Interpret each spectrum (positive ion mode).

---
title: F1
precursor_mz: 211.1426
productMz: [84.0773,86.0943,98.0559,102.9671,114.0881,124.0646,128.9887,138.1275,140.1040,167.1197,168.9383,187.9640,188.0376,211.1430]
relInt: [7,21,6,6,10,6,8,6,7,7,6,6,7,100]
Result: The ion is C11H19N2O2+. A better scan would help confirm this. It comes off at 3.6 min.

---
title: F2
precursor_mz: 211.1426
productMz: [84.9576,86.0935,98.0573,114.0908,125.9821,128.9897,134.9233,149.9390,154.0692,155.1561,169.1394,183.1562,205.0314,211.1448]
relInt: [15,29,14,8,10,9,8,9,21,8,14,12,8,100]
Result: The ion is C11H19N2O2+. A better scan would help confirm this. It comes off at 3.6 min.

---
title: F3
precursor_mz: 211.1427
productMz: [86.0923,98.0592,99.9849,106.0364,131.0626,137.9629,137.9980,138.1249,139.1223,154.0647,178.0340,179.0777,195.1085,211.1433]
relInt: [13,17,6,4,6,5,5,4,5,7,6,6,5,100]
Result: The ion is C11H19N2O2+. A better scan would help confirm this. It comes off at 3.6 min.

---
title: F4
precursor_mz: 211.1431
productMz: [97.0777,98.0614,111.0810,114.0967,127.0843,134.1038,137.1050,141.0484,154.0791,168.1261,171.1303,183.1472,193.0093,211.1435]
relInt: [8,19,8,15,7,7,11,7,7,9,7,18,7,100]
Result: Neutral losses: CO to 183.1472. The ion is C11H19N2O2+. A better scan would help confirm this. It comes off at 3.6 min.

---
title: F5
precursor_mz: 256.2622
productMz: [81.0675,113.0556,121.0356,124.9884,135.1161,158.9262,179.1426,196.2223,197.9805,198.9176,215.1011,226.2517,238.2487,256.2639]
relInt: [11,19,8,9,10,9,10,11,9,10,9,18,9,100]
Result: Neutral losses: CH2O to 226.2517. Formula: undetermined. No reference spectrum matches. It comes off at 3.7 min.

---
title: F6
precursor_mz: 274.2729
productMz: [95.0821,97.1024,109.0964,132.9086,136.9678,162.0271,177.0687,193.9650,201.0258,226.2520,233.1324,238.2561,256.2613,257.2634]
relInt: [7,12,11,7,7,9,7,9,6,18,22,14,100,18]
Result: Neutral losses: H2O to 256.2613. Formula candidates: C16H36NO2+, score 0.50. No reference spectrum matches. It comes off at 3.7 min.

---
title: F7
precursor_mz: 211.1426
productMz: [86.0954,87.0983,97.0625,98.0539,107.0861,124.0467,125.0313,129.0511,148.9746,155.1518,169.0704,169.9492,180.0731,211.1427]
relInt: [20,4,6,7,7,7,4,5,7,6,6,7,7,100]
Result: The ion is C11H19N2O2+. A better scan would help confirm this. It comes off at 3.8 min.

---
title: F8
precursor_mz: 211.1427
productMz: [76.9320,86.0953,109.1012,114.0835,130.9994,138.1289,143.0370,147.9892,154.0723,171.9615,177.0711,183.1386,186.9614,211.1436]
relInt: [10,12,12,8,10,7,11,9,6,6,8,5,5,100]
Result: The ion is C11H19N2O2+. A better scan would help confirm this. It comes off at 3.8 min.

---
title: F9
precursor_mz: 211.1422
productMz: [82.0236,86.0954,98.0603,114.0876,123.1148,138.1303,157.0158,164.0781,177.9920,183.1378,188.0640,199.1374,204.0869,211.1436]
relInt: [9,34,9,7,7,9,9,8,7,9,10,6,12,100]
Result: Tentative composition C11H19N2O2+. A better scan would help confirm this. It comes off at 3.8 min.

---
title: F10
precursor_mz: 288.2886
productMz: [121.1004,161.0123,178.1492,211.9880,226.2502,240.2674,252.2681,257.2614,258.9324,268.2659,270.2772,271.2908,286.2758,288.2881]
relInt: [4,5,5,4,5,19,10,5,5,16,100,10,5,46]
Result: Neutral losses: H2O to 270.2772. C17H38NO2+; most likely C17H37NO2 as [M+H]+. No structure assigned. Estimated probability 0.84. It comes off at 4.1 min.

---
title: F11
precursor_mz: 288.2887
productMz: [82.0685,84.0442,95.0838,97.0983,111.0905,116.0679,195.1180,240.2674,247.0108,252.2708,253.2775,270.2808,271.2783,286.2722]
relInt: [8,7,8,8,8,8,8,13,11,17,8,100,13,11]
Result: The ion is C17H38NO2+. A better scan would help confirm this. It comes off at 4.1 min.

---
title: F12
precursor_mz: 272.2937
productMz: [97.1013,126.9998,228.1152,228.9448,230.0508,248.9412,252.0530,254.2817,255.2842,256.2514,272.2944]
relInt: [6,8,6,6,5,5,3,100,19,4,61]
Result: Neutral losses: H2O to 254.2817. Tentatively the lipid SPB 17:0;O (C17H37NO, [M+H]+). Estimated probability 0.51. It comes off at 4.2 min.

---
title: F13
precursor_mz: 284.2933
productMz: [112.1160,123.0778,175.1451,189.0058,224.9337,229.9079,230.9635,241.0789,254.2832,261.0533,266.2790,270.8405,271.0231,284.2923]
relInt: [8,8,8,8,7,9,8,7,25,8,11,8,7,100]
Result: Neutral losses: CH2O to 254.2832. The ion is C18H38NO+. A better scan would help confirm this. It comes off at 4.3 min.

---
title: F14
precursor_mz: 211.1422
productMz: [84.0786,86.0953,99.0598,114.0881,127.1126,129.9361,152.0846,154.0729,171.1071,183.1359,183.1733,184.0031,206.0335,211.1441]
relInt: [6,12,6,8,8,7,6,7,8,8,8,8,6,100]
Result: The ion is C11H19N2O2+. A better scan would help confirm this. It comes off at 4.4 min.

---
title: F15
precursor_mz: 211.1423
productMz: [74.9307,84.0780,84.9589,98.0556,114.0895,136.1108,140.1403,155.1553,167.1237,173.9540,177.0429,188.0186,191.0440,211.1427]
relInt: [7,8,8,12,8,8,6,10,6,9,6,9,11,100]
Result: Neutral losses: C2H5NO2 to 136.1108. The ion is C11H19N2O2+. A better scan would help confirm this. It comes off at 4.4 min.

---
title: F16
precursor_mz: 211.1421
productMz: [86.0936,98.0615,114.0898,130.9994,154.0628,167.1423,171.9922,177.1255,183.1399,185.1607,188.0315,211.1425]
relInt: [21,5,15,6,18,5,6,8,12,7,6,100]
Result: The ion is C11H19N2O2+. A better scan would help confirm this. It comes off at 4.4 min.

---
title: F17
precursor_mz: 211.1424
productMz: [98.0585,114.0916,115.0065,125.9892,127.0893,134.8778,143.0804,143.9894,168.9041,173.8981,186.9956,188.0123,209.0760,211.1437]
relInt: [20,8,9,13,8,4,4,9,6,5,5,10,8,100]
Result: Neutral losses: C5H8 to 143.0804. The ion is C11H19N2O2+. A better scan would help confirm this. It comes off at 4.5 min.

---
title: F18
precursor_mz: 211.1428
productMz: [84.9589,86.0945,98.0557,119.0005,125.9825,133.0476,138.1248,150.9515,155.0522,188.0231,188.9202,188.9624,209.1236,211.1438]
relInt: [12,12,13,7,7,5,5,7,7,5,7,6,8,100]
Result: The ion is C11H19N2O2+. A better scan would help confirm this. It comes off at 4.5 min.

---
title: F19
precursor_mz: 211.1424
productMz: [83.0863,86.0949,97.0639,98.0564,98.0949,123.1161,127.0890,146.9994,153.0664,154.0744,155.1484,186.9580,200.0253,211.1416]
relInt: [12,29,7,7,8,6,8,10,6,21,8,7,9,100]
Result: Tentatively Cyclo(proline-leucine), CC(C)CC1NC(=O)C2CCCN2C1=O or a related isomer (C11H18N2O2, [M+H]+). A better scan would help confirm this. Estimated probability 0.55. It comes off at 4.5 min.
Candidates for C11H18N2O2 [M+H]+, with the chance of each: Cyclo(proline-leucine), CC(C)CC1NC(=O)C2CCCN2C1=O, p=0.31; not listed, p=0.69

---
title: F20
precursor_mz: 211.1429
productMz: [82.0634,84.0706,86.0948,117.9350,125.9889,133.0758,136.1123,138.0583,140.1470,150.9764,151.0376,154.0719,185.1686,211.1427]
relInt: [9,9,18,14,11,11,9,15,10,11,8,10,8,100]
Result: The ion is C11H19N2O2+. A better scan would help confirm this. It comes off at 4.6 min.

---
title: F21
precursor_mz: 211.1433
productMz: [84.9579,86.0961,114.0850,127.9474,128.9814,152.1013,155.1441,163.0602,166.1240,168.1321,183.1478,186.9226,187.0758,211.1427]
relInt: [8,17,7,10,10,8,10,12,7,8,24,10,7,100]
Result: Neutral losses: CO to 183.1478. C11H19N2O2+; most likely C11H18N2O2 as [M+H]+. No structure assigned. It comes off at 4.6 min.

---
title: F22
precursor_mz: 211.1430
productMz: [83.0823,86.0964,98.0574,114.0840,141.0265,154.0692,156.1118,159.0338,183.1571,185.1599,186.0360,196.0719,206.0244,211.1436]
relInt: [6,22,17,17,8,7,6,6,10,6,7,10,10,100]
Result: The ion is C11H19N2O2+. A better scan would help confirm this. It comes off at 4.8 min.

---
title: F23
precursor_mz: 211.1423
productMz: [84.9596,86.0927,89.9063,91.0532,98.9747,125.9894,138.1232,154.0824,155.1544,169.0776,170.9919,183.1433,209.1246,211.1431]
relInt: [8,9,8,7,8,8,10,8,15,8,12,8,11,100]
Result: The ion is C11H19N2O2+. A better scan would help confirm this. It comes off at 4.8 min.

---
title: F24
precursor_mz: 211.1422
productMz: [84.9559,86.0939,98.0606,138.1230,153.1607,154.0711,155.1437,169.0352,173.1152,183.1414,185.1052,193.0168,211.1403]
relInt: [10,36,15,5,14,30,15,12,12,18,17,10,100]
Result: Formula: undetermined. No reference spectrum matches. It comes off at 4.9 min.

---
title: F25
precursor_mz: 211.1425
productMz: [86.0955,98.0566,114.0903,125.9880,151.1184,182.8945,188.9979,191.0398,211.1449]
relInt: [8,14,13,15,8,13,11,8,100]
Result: The ion is C11H19N2O2+. A better scan would help confirm this. It comes off at 4.9 min.

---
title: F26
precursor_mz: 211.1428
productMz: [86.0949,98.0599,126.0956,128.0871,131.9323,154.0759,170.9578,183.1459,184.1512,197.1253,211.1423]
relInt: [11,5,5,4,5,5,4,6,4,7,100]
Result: The ion is C11H19N2O2+. A better scan would help confirm this. It comes off at 5.1 min.

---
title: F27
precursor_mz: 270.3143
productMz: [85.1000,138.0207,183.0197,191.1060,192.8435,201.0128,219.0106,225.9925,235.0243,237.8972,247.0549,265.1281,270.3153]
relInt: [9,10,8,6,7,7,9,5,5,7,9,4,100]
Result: The ion is C18H40N+. A better scan would help confirm this. It comes off at 5.2 min.

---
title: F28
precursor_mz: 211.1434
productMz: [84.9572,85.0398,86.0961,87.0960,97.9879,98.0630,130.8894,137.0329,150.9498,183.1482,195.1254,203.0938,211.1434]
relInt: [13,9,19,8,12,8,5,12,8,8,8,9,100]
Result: Neutral losses: CO to 183.1482. C11H19N2O2+; most likely C11H18N2O2 as [M+H]+. No structure assigned. It comes off at 5.3 min.

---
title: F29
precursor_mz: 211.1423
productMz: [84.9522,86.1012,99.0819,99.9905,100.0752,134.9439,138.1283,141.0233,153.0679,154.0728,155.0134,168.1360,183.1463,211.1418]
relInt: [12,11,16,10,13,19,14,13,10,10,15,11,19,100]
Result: Neutral losses: CO to 183.1463, HNCO to 168.1360. The ion is C11H19N2O2+. A better scan would help confirm this. It comes off at 5.4 min.

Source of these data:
Study organism: Homo sapiens
Mass spectrometer: maXis
Study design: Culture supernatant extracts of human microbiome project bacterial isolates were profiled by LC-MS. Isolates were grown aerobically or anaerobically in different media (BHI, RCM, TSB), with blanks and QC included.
Sample: extract: SPE, 100% methanol elution; setting: anaerobic; method: C18 reverse phase, positive ESI, maXis Impact HD; strain: Bacteroides sp. 9 1 42FAA; medium: brain heart infusion broth; material: culture supernatant
Project: HMP cultures full set
